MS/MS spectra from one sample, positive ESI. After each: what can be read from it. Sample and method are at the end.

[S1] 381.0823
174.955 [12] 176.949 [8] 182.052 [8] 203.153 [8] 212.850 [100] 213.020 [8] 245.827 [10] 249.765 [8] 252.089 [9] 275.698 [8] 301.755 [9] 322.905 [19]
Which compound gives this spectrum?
Reads as inorganic or metal-containing ion. RT = 122 s

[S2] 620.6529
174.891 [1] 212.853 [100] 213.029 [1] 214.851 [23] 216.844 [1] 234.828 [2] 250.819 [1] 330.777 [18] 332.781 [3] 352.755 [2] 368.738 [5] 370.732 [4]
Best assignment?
Reads as inorganic or metal-containing ion. RT = 129 s

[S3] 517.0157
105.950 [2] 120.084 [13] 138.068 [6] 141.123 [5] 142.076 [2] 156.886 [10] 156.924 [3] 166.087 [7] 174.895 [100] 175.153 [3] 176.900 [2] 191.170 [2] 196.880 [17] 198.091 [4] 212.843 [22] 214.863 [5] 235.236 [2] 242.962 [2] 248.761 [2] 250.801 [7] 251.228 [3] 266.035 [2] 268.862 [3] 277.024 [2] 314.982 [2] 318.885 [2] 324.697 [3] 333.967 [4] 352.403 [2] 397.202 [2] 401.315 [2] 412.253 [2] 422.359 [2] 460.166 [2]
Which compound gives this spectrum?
Reads as inorganic or metal-containing ion. This scan alone may not settle the call. RT = 138 s

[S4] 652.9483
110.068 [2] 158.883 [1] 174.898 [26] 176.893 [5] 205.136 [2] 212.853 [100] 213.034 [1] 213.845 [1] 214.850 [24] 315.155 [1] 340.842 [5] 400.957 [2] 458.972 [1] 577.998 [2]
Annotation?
Reads as inorganic or metal-containing ion. RT = 147 s

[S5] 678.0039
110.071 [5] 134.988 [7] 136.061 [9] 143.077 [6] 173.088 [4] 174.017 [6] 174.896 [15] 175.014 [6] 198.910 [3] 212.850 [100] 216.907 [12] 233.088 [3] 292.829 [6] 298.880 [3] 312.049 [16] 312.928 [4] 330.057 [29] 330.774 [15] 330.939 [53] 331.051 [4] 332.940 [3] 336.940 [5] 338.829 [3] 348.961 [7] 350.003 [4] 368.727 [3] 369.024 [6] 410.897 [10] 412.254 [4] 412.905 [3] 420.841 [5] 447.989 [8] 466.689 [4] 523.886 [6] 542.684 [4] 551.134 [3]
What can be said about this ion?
Reads as inorganic or metal-containing ion. RT = 150 s

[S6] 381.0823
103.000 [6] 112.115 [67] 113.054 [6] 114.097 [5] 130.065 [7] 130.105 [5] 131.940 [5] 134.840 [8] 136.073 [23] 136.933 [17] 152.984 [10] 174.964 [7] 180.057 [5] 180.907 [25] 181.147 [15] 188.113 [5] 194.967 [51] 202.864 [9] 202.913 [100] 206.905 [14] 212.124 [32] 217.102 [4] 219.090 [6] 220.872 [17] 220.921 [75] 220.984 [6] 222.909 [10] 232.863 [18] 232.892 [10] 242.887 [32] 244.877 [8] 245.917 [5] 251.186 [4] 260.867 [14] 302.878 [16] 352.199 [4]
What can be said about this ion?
Reads as inorganic or metal-containing ion. RT = 217 s

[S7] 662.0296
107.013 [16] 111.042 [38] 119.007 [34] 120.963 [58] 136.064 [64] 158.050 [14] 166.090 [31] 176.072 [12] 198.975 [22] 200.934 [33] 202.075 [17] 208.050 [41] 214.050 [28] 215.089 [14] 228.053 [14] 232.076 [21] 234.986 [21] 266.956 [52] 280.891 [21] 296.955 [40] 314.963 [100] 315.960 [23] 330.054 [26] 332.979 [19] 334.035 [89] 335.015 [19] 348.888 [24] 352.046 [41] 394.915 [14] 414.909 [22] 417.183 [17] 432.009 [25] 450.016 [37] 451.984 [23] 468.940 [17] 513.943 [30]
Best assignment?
Best ion formula, uncertain: C15H24N5NaO17P3+. RT = 247 s.
Candidates for C15H24N5O17P3 [M+Na]+, with the chance of each: 0.19 ADP-ribose 2'-phosphate, Nc1ncnc2c1ncn2C1OC(COP(=O)(O)OP(=O)(O)OC2OC(CO)C(O)C2O)C(O)C1OP(=O)(O)O | 0.08 ADP-ribose 1''-phosphate, Nc1ncnc2c1ncn2C1OC(COP(=O)(O)OP(=O)(O)OCC2OC(OP(=O)(O)O)C(O)C2O)C(O)C1O | 0.05 Nc1ncnc2c1ncn2C1OC(COP(=O)(O)OP(=O)(O)OCC2OC(O)C(O)C2O)C(O)C1OP(=O)(O)O | 0.03 Nc1ncnc2c1ncn2C1OC(COP(=O)(O)OP(=O)(O)OP(=O)(O)OCC2OC(O)C(O)C2O)C(O)C1O | 0.65 other
Peak formulas, by exact mass: 111.042 C4H8NaO2+ | 198.975 C2H4N2O7P+ | 215.089 C5H15N2O7+ | 352.046 C12H11N5O6P+

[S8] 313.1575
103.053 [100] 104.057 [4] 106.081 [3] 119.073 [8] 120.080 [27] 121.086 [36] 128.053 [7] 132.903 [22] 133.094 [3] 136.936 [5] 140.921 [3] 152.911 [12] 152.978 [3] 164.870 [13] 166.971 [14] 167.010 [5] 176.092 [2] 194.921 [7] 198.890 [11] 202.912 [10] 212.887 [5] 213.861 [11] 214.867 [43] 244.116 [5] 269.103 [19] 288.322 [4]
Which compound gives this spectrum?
Best ion formula, uncertain: C18H21N2O3+. This scan alone may not settle the call. RT = 289 s

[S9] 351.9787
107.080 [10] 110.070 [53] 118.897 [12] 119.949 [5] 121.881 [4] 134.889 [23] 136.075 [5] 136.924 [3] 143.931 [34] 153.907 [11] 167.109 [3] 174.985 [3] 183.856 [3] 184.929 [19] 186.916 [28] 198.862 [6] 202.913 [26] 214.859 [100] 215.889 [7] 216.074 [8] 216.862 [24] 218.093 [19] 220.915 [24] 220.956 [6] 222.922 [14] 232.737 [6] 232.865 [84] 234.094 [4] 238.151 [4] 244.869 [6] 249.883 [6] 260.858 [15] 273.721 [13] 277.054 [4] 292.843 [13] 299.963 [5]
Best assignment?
Reads as inorganic or metal-containing ion. RT = 301 s

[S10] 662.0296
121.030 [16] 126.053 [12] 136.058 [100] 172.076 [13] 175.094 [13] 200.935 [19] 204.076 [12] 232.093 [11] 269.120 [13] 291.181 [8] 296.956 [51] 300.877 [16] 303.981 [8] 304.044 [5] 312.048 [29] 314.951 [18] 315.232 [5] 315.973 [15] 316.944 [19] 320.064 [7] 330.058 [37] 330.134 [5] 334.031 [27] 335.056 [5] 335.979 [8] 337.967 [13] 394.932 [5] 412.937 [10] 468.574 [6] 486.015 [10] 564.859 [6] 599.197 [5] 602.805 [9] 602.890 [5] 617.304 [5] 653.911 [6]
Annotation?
Best ion formula, uncertain: C15H24N5NaO17P3+. RT = 337 s.
Candidates for C15H24N5O17P3 [M+Na]+, with the chance of each: 0.20 ADP-ribose 2'-phosphate, Nc1ncnc2c1ncn2C1OC(COP(=O)(O)OP(=O)(O)OC2OC(CO)C(O)C2O)C(O)C1OP(=O)(O)O | 0.09 ADP-ribose 1''-phosphate, Nc1ncnc2c1ncn2C1OC(COP(=O)(O)OP(=O)(O)OCC2OC(OP(=O)(O)O)C(O)C2O)C(O)C1O | 0.04 Nc1ncnc2c1ncn2C1OC(COP(=O)(O)OP(=O)(O)OCC2OC(O)C(O)C2O)C(O)C1OP(=O)(O)O | 0.03 Nc1ncnc2c1ncn2C1OC(COP(=O)(O)OP(=O)(O)O)C(O)C1OP(=O)(O)OCC1OC(O)C(O)C1O | 0.03 Nc1ncnc2c1ncn2C1OC(COP(=O)(O)OP(=O)(O)OP(=O)(O)OCC2OC(O)C(O)C2O)C(O)C1O | 0.61 other
Peak formulas, by exact mass: 126.053 C4H9NNaO2+ | 204.076 C6H16NNaO3P+ | 291.181 C13H24N4NaO2+ | 300.877 C2NaO12P2+ | 335.056 C13H12N4O5P+

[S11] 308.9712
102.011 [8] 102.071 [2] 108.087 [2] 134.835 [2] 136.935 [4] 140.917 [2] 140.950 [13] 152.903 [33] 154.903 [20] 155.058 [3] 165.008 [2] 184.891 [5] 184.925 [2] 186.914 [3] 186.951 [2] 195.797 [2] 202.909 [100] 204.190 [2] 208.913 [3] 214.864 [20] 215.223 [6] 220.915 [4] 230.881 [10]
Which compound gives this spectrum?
Reads as inorganic or metal-containing ion. RT = 419 s

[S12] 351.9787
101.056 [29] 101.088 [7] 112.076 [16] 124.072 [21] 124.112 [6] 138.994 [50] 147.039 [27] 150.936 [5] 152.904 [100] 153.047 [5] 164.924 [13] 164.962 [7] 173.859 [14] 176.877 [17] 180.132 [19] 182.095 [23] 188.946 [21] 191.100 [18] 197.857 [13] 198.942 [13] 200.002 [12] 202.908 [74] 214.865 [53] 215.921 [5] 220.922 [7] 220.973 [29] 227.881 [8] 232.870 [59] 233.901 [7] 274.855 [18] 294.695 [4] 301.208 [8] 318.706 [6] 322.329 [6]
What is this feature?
Reads as inorganic or metal-containing ion. RT = 422 s

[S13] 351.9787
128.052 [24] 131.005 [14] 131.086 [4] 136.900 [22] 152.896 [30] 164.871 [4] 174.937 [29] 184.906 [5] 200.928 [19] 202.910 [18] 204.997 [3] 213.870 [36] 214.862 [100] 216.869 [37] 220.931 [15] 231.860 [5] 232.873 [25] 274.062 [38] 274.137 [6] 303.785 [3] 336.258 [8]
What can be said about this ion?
Reads as inorganic or metal-containing ion. RT = 496 s

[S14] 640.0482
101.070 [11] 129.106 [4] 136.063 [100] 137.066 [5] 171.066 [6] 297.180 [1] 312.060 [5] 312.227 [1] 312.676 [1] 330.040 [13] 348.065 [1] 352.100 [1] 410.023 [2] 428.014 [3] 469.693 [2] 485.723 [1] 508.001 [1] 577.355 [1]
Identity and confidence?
Best ion formula, uncertain: C15H25N5O17P3+. RT = 810 s.
Candidates for C15H24N5O17P3 [M+H]+, with the chance of each: 0.07 ADP-ribose 1''-phosphate, Nc1ncnc2c1ncn2C1OC(COP(=O)(O)OP(=O)(O)OCC2OC(OP(=O)(O)O)C(O)C2O)C(O)C1O | 0.05 Nc1ncnc2c1ncn2C1OC(COP(=O)(O)OP(=O)(O)OCC2OC(O)C(O)C2O)C(O)C1OP(=O)(O)O | 0.05 ADP-ribose 2'-phosphate, Nc1ncnc2c1ncn2C1OC(COP(=O)(O)OP(=O)(O)OC2OC(CO)C(O)C2O)C(O)C1OP(=O)(O)O | 0.03 Nc1ncnc2c1ncn2C1OC(COP(=O)(O)OP(=O)(O)OCC(O)C(O)C(O)C=O)C(O)C1OP(=O)(O)O | 0.80 other
Peak formulas, by exact mass: 171.066 C8H11O4+ | 312.060 C8H15N3O8P+ | 330.040 C13H9N5O4P+

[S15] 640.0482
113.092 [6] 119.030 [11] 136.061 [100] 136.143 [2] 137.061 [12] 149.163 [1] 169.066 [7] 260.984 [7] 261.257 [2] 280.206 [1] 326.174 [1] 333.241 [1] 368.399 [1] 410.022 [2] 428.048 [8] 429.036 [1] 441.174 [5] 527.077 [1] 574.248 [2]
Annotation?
Tentatively Nc1ncnc2c1ncn2C1OC(COP(=O)(O)OP(=O)(O)OCC(O)C(O)C(O)C=O)C(O)C1OP(=O)(O)O or a related isomer (C15H24N5O17P3, [M+H]+). Likely class: Purine nucleotides. RT = 946 s.
Candidates for C15H24N5O17P3 [M+H]+, with the chance of each: 0.06 Nc1ncnc2c1ncn2C1OC(COP(=O)(O)OP(=O)(O)OCC(O)C(O)C(O)C=O)C(O)C1OP(=O)(O)O | 0.05 Nc1ncnc2c1ncn2C1OC(COP(=O)(O)OP(=O)(O)OCC2OC(O)C(O)C2O)C(O)C1OP(=O)(O)O | 0.03 ADP-ribose 2'-phosphate, Nc1ncnc2c1ncn2C1OC(COP(=O)(O)OP(=O)(O)OC2OC(CO)C(O)C2O)C(O)C1OP(=O)(O)O | 0.86 other
Peak formulas, by exact mass: 136.061 C4H10NO4+ | 137.061 C8H9O2+ | 428.048 C8H20N3O13P2+

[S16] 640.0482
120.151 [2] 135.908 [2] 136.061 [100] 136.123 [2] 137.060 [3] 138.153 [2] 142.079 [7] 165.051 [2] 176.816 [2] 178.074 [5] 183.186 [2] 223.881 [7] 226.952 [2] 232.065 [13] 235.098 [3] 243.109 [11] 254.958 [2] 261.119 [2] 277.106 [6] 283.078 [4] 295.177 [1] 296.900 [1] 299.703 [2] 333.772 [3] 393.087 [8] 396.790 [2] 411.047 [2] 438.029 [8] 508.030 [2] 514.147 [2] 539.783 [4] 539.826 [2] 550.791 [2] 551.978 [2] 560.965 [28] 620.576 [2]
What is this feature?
Best ion formula, uncertain: C15H25N5O17P3+. Likely class: Purine nucleotides. RT = 976 s

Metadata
Listed for the study as a whole: mouse, rat, dog, Homo sapiens
MS platform: 6530 QTOF
Time: 4 hours
Material: liver microsomes
Data set: sildenafil 5 species in vitro 4 hours data.
Keywords: sildeanfil, meatoblism, 5 speicis
Repository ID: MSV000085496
